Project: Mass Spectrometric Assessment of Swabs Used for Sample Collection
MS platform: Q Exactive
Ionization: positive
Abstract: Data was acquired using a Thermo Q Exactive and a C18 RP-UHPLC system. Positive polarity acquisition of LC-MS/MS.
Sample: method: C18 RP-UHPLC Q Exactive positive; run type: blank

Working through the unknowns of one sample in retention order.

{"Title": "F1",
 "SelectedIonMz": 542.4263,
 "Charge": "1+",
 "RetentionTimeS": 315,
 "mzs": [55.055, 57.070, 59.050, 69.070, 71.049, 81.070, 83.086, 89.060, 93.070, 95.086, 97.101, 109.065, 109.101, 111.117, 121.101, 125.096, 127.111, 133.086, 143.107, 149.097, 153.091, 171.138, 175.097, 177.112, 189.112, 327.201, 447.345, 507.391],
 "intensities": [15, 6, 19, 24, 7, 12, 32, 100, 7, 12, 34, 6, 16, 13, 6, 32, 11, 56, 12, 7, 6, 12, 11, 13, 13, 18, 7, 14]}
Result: Tentatively CCCCCCCCCCCOCCOCCOCCOCCOCCOCCOCCOCCO or a related isomer (C27H56O9, [M+NH4]+). Likely class: Organooxygen compounds.
Fragment ions: 55.055 = C4H7+; 57.070 = C4H9+; 59.050 = C3H7O+; 69.070 = C5H9+; 71.049 = C4H7O+; 81.070 = C6H9+; 83.086 = C6H11+; 89.060 = C4H9O2+; 93.070 = C7H9+; 95.086 = C7H11+; 97.101 = C7H13+; 109.065 = C7H9O+; 109.101 = C8H13+; 111.117 = C8H15+; 121.101 = C9H13+; 125.096 = C8H13O+; 127.111 = C8H15O+; 133.086 = C6H13O3+; 143.107 = C8H15O2+; 149.097 = C10H13O+; 153.091 = C9H13O2+; 171.138 = C10H19O2+; 175.097 = C8H15O4+; 177.112 = C8H17O4+; 189.112 = C9H17O4+; 327.201 = C14H31O8+; 507.391 = C27H55O8+
Candidates for C27H56O9 [M+NH4]+, with the chance of each: CCCCCCCCCCCOCCOCCOCCOCCOCCOCCOCCOCCO: 0.23; none of these: 0.77

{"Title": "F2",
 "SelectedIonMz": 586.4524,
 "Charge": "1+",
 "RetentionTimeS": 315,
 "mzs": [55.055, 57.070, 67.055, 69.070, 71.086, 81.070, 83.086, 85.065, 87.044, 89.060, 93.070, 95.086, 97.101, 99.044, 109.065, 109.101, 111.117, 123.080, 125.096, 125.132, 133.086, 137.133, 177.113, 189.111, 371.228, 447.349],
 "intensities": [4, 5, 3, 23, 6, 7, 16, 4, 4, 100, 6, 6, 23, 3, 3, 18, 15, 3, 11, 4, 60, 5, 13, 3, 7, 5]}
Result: Tentatively CCCCCCCCCCCOCCOCCOCCOCCOCCOCCOCCOCCOCCO or a related isomer (C29H60O10, [M+NH4]+).
Fragment ions: 55.055 = C4H7+; 57.070 = C4H9+; 69.070 = C5H9+; 71.086 = C5H11+; 81.070 = C6H9+; 83.086 = C6H11+; 85.065 = C5H9O+; 89.060 = C4H9O2+; 93.070 = C7H9+; 95.086 = C7H11+; 97.101 = C7H13+; 109.101 = C8H13+; 111.117 = C8H15+; 125.096 = C8H13O+; 125.132 = C9H17+; 133.086 = C6H13O3+; 137.133 = C10H17+; 177.113 = C8H17O4+; 371.228 = C16H35O9+
Candidates for C29H60O10 [M+NH4]+, with the chance of each: CCCCCCCCCCCC(O)COCCOCCOCCOCCOCCOCCOCCOCCO (in silico): 0.11; CCCCCCCCCCCOCCOCCOCCOCCOCCOCCOCCOCCOCCO: 0.05; none of these: 0.84

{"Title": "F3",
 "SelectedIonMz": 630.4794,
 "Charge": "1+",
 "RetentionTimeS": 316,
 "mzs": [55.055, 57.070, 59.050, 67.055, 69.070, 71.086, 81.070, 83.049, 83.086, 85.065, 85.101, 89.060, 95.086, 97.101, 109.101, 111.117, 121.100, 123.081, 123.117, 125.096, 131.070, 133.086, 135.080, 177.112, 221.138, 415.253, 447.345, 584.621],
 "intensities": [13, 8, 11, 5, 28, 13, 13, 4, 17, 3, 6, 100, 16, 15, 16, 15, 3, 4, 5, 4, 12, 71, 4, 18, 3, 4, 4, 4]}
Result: Tentatively CCCCCCCCCCCOCCOCCOCCOCCOCCOCCOCCOCCOCCOCCO or a related isomer (C31H64O11, [M+NH4]+).
Fragment ions: 55.055 = C4H7+; 57.070 = C4H9+; 59.050 = C3H7O+; 67.055 = C5H7+; 69.070 = C5H9+; 71.086 = C5H11+; 81.070 = C6H9+; 83.086 = C6H11+; 85.101 = C6H13+; 89.060 = C4H9O2+; 95.086 = C7H11+; 97.101 = C7H13+; 109.101 = C8H13+; 111.117 = C8H15+; 123.081 = C8H11O+; 123.117 = C9H15+; 131.070 = C6H11O3+; 133.086 = C6H13O3+; 177.112 = C8H17O4+
Candidates for C31H64O11 [M+NH4]+, with the chance of each: CCCCCCCCCCCC(O)COCCOCCOCCOCCOCCOCCOCCOCCOCCO (in silico): 0.07; CCCCCCCCCCCOCCOCCOCCOCCOCCOCCOCCOCCOCCOCCO: 0.03; none of these: 0.90

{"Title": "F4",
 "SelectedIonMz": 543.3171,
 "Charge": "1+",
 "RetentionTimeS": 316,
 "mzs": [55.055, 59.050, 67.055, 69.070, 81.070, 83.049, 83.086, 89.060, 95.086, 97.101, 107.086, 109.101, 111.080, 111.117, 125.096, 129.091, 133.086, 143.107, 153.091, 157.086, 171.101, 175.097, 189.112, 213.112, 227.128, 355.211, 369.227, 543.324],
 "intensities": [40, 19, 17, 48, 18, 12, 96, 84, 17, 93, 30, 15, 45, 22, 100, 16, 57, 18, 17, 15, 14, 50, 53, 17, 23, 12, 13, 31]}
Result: Ion formula probably C28H47O10+. Another ion of the same compound would help confirm this.
Fragment ions: 55.055 = C4H7+; 59.050 = C3H7O+; 67.055 = C5H7+; 69.070 = C5H9+; 81.070 = C6H9+; 83.049 = C5H7O+; 83.086 = C6H11+; 89.060 = C4H9O2+; 95.086 = C7H11+; 97.101 = C7H13+; 107.086 = C8H11+; 109.101 = C8H13+; 111.080 = C7H11O+; 111.117 = C8H15+; 125.096 = C8H13O+; 129.091 = C7H13O2+; 133.086 = C6H13O3+; 143.107 = C8H15O2+; 153.091 = C9H13O2+; 157.086 = C8H13O3+; 171.101 = C9H15O3+; 175.097 = C8H15O4+; 189.112 = C9H17O4+; 213.112 = C11H17O4+; 227.128 = C12H19O4+; 355.211 = C19H31O6+; 369.227 = C20H33O6+

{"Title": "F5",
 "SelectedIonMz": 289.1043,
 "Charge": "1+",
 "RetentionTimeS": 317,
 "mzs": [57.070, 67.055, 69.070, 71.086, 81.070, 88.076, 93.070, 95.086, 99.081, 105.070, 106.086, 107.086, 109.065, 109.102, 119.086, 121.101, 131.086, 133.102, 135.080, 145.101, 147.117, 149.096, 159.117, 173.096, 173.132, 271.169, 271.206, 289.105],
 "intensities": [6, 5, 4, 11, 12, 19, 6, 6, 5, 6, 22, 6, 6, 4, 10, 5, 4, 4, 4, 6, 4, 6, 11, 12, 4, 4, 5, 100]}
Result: C14H18NaO5+; most likely C14H18O5 as [M+Na]+. No structure assigned. A better scan would help confirm this.
Fragment ions: 57.070 = C4H9+; 67.055 = C5H7+; 69.070 = C5H9+; 71.086 = C5H11+; 81.070 = C6H9+; 93.070 = C7H9+; 95.086 = C7H11+; 99.081 = C6H11O+; 105.070 = C8H9+; 107.086 = C8H11+; 109.065 = C7H9O+; 109.102 = C8H13+; 119.086 = C9H11+; 121.101 = C9H13+; 131.086 = C10H11+; 133.102 = C10H13+; 135.080 = C9H11O+; 145.101 = C11H13+; 147.117 = C11H15+; 149.096 = C10H13O+; 159.117 = C12H15+; 173.096 = C12H13O+; 289.105 = C14H18NaO5+ (precursor)

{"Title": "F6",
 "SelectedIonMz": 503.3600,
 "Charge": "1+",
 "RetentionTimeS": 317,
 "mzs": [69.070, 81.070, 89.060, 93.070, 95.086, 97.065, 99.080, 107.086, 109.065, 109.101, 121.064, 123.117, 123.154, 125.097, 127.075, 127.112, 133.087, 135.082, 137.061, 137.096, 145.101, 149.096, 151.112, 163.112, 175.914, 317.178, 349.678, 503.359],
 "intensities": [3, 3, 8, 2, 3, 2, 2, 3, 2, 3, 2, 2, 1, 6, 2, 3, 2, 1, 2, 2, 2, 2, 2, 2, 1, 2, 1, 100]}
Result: Small ions: 163.112 C11H15O+, 151.112 C10H15O+, 149.096 C10H13O+, 145.101 C11H13+, 137.096 C9H13O+, 127.112 C8H15O+, 127.075 C7H11O2+, 125.097 C8H13O+, 123.117 C9H15+, 109.101 C8H13+, 109.065 C7H9O+, 107.086 C8H11+, 99.080 C6H11O+, 97.065 C6H9O+, 95.086 C7H11+, 93.070 C7H9+, 89.060 C4H9O2+, 81.070 C6H9+, 69.070 C5H9+. Possible markers: 89.060 (polyethylene glycol unit). No formula scored well. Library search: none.

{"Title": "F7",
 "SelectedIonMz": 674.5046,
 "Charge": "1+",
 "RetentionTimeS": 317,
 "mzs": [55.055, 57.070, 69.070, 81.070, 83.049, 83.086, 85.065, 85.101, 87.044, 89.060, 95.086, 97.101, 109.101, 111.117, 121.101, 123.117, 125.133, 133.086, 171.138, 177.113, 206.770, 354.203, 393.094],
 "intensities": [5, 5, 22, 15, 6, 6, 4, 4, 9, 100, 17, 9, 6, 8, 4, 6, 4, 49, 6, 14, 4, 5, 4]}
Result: Tentatively CCCCCCCCCCCOCCOCCOCCOCCOCCOCCOCCOCCOCCOCCOCCO or a related isomer (C33H68O12, [M+NH4]+).
Fragment ions: 55.055 = C4H7+; 57.070 = C4H9+; 69.070 = C5H9+; 81.070 = C6H9+; 83.049 = C5H7O+; 83.086 = C6H11+; 85.101 = C6H13+; 87.044 = C4H7O2+; 89.060 = C4H9O2+; 95.086 = C7H11+; 97.101 = C7H13+; 109.101 = C8H13+; 111.117 = C8H15+; 123.117 = C9H15+; 133.086 = C6H13O3+; 171.138 = C10H19O2+; 177.113 = C8H17O4+

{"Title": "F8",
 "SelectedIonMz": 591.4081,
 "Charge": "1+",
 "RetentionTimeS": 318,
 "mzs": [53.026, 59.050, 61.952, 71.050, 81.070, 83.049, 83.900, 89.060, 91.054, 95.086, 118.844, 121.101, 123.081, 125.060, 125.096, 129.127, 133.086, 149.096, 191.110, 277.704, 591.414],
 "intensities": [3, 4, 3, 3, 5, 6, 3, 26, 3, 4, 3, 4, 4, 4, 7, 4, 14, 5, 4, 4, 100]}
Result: Small ions: 149.096 C10H13O+, 133.086 C6H13O3+, 129.127 C8H17O+, 125.096 C8H13O+, 125.060 C7H9O2+, 123.081 C8H11O+, 121.101 C9H13+, 95.086 C7H11+, 89.060 C4H9O2+, 83.049 C5H7O+, 81.070 C6H9+, 71.050 C4H7O+, 59.050 C3H7O+. Possible markers: 133.086 (polyethylene glycol unit), 89.060 (polyethylene glycol unit). Formula candidates: C31H59O10+ 0.14. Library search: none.
